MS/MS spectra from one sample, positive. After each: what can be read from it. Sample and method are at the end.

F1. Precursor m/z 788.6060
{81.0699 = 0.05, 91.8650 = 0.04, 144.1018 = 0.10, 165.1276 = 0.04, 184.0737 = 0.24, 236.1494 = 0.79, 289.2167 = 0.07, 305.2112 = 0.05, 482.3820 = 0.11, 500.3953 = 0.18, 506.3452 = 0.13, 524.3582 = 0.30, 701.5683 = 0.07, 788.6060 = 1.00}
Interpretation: Tentative composition C44H85NO8P+. The selected precursor is its M+2 isotope peak. Estimated probability 0.55. Retention 552 s.

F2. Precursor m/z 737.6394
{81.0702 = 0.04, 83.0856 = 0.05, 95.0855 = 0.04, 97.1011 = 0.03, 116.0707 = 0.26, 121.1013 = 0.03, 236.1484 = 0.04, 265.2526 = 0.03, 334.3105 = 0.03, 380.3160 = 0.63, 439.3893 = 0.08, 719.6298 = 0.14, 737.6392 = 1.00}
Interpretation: Precursor loses H2O to 719.6298. Candidate ion formulas, none certain: C44H85N2O6+ (score 0.83, explains 97%). If right, neutral C44H84N2O6, [M+H]+. Assuming C44H85N2O6+: fragments: 719.6298 C44H83N2O5+, 439.3893 C26H51N2O3+, 380.3160 C23H42NO3+, 334.3105 C22H40NO+, 265.2526 C18H33O+, 236.1484 C10H22NO5+, 121.1013 C9H13+, 116.0707 C5H10NO2+, 97.1011 C7H13+, 95.0855 C7H11+, 83.0856 C6H11+, 81.0702 C6H9+. Retention 555 s.

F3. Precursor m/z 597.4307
{81.0701 = 0.24 [C6H9+], 93.0699 = 0.47 [C7H9+], 95.0856 = 0.31 [C7H11+], 105.0699 = 0.47 [C8H9+], 107.0855 = 0.48 [C8H11+], 109.1009 = 0.30 [C8H13+], 115.0866 = 0.62, 119.0854 = 0.98 [C9H11+], 121.1012 = 0.32 [C9H13+], 133.1012 = 0.50 [C10H13+], 135.1167 = 0.37 [C10H15+], 145.1011 = 1.00 [C11H13+], 147.1168 = 0.58 [C11H15+], 157.1015 = 0.26 [C12H13+], 159.1169 = 0.58 [C12H15+], 173.1327 = 0.27 [C13H17+], 175.1481 = 0.33 [C13H19+], 201.1637 = 0.47 [C15H21+]}
Interpretation: Tentative composition C41H57O3+. Estimated probability 0.54. Retention 557 s.

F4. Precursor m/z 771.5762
{81.0700 = 0.16 [C6H9+], 84.0445 = 0.42 [C4H6NO+], 91.8653 = 0.15, 95.0854 = 0.15 [C7H11+], 130.0498 = 0.42 [C5H8NO3+], 148.0598 = 0.26 [C5H10NO4+], 195.0024 = 0.14, 248.2372 = 0.17 [C17H30N+], 259.2058 = 0.17 [C18H27O+], 266.2472 = 0.15 [C17H32NO+], 276.2324 = 1.00 [C18H30NO+], 360.2542 = 0.19 [C22H34NO3+], 406.2592 = 0.19 [C23H36NO5+], 423.2848 = 0.26 [C23H39N2O5+], 424.2687 = 0.19 [C23H38NO6+], 492.2663 = 0.17 [C22H40N2O10+•], 735.5557 = 0.45 [C42H75N2O8+], 753.5577 = 0.22}
Interpretation: Ion C42H79N2O10+, likely [M+H]+ of C42H78N2O10; structure open. Estimated probability 0.78. Retention 561 s.

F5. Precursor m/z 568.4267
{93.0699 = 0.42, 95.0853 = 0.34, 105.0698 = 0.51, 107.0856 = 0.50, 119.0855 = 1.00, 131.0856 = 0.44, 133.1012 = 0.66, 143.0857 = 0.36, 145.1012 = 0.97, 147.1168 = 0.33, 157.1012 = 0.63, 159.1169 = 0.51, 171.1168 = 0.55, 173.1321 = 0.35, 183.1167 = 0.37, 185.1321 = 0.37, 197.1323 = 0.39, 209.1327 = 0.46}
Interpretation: Small ions: 173.1321 C13H17+, 171.1168 C13H15+, 159.1169 C12H15+, 157.1012 C12H13+, 147.1168 C11H15+, 145.1012 C11H13+, 143.0857 C11H11+, 133.1012 C10H13+, 131.0856 C10H11+, 119.0855 C9H11+, 107.0856 C8H11+, 105.0698 C8H9+, 95.0853 C7H11+, 93.0699 C7H9+. Candidate ion formulas, none certain: C38H54N3O+ (score 0.14, explains 100%). Retention 562 s.

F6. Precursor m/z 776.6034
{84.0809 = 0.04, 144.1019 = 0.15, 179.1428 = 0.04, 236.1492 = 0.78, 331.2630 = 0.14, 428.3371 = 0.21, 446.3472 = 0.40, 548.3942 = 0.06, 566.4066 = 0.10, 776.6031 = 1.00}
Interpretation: Small ions: 144.1019 C7H14NO2+, 84.0809 C5H10N+. Retention 563 s.

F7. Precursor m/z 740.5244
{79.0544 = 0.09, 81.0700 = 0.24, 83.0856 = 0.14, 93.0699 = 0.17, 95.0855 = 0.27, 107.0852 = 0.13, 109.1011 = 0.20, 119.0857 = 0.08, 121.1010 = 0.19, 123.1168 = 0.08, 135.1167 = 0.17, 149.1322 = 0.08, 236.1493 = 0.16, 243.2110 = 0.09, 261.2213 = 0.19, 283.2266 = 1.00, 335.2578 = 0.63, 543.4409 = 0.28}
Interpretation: Small ions: 149.1322 C11H17+, 135.1167 C10H15+, 123.1168 C9H15+, 121.1010 C9H13+, 119.0857 C9H11+, 109.1011 C8H13+, 107.0852 C8H11+, 95.0855 C7H11+, 93.0699 C7H9+, 83.0856 C6H11+, 81.0700 C6H9+, 79.0544 C6H7+. Candidate ion formulas, none certain: C41H75NO8P+ (score 0.41, explains 100%). Retention 567 s.

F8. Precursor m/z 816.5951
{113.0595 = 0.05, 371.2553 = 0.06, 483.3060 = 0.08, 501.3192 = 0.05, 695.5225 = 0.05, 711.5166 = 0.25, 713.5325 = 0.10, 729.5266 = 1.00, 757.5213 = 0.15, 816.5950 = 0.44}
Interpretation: Precursor loses C3H9N to 757.5213. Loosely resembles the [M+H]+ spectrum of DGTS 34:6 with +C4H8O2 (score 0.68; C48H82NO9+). Retention 567 s.

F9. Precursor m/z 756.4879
{81.0699 = 0.07 [C6H9+], 85.1013 = 0.09 [C6H13+], 95.0855 = 0.14 [C7H11+], 97.1011 = 0.04 [C7H13+], 109.1012 = 0.08 [C8H13+], 191.0014 = 0.04 [C6H7O5S+], 211.2056 = 0.12 [C14H27O+], 229.2157 = 0.06 [C14H29O2+], 285.2422 = 1.00 [C17H33O3+], 495.4394 = 0.46 [C31H59O4+], 511.2609 = 0.11}
Interpretation: Likely the lipid SQDG 28:0 (C37H70O12S, [M+NH4]+). Estimated probability 0.89. Retention 567 s.

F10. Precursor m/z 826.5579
{85.0284 = 0.07 [C4H5O2+], 91.8670 = 0.07, 113.0596 = 0.08 [C6H9O2+], 437.2659 = 0.20 [C26H38NaO4+], 439.2821 = 0.05, 739.3579 = 0.05, 739.4899 = 1.00, 752.5233 = 0.14, 826.5598 = 0.38 [precursor]}
Interpretation: Tentative composition C50H77NNaO7+. Retention 568 s.

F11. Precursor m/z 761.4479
{81.0700 = 0.04 [C6H9+], 91.8666 = 0.10, 95.0848 = 0.04 [C7H11+], 116.0711 = 0.06, 132.8378 = 0.04, 172.0804 = 0.05, 177.0560 = 0.05, 184.0732 = 0.18 [C9H12O4+•], 185.0739 = 0.05, 226.7475 = 0.05, 308.3834 = 0.05, 325.2339 = 0.13 [C17H34NaO4+], 406.3329 = 0.09, 456.9182 = 0.06, 535.4328 = 1.00, 551.2512 = 0.10, 693.7999 = 0.06, 761.4506 = 0.16 [precursor]}
Interpretation: Likely the lipid SQDG 28:0 (C37H70O12S, [M+Na]+). This ion alone may not settle the call. Estimated probability 0.83. Retention 569 s.

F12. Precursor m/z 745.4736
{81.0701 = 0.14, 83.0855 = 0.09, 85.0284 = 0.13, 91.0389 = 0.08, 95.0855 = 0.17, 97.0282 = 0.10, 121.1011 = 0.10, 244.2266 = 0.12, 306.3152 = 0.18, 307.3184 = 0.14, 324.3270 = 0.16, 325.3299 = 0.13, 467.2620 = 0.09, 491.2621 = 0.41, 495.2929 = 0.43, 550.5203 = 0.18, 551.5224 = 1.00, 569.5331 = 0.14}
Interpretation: Small ions: 121.1011 C9H13+, 95.0855 C7H11+, 91.0389 C3H7O3+, 85.0284 C4H5O2+, 83.0855 C6H11+, 81.0701 C6H9+. Retention 570 s.

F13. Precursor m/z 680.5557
{115.0865 = 1.00 [C5H11N2O+], 116.0705 = 0.37 [C5H10NO2+], 127.0861 = 0.06 [C6H11N2O+], 133.0970 = 0.22 [C5H13N2O2+], 172.1079 = 0.10 [C7H14N3O2+], 280.2636 = 0.05 [C18H34NO+], 308.2583 = 0.06 [C19H34NO2+], 355.2961 = 0.05 [C20H39N2O3+], 440.3466 = 0.08 [C24H46N3O4+], 680.5558 = 0.52 [precursor]}
Interpretation: Tentative composition C39H74N3O6+. Estimated probability 0.58. Retention 572 s.

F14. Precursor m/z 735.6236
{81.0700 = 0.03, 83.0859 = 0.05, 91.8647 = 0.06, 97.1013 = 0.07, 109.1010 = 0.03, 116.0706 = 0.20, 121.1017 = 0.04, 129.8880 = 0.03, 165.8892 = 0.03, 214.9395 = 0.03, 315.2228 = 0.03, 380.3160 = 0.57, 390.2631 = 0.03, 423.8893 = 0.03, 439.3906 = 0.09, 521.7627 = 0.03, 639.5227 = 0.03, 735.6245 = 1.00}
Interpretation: Small ions: 121.1017 C9H13+, 116.0706 C5H10NO2+, 109.1010 C8H13+, 97.1013 C7H13+, 83.0859 C6H11+, 81.0700 C6H9+. Candidate ion formulas, none certain: C44H83N2O6+ (score 0.19, explains 66%). Retention 573 s.

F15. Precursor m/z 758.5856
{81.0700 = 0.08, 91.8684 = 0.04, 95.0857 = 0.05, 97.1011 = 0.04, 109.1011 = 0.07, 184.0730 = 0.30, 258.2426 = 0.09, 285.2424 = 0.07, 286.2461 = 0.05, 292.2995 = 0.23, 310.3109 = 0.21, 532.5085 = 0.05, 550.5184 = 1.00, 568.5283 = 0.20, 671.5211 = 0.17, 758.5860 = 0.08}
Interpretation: Small ions: 109.1011 C8H13+, 95.0857 C7H11+, 81.0700 C6H9+. Retention 574 s.

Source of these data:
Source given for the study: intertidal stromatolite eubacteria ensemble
MS platform: Q Exactive
Preparation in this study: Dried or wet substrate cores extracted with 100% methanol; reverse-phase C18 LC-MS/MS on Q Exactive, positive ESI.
Material: stromatolite substrate core
Core depth: top
Method: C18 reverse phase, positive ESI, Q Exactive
Extract: methanol (100%)
Time: day 1
Setting: Lower of pool
Data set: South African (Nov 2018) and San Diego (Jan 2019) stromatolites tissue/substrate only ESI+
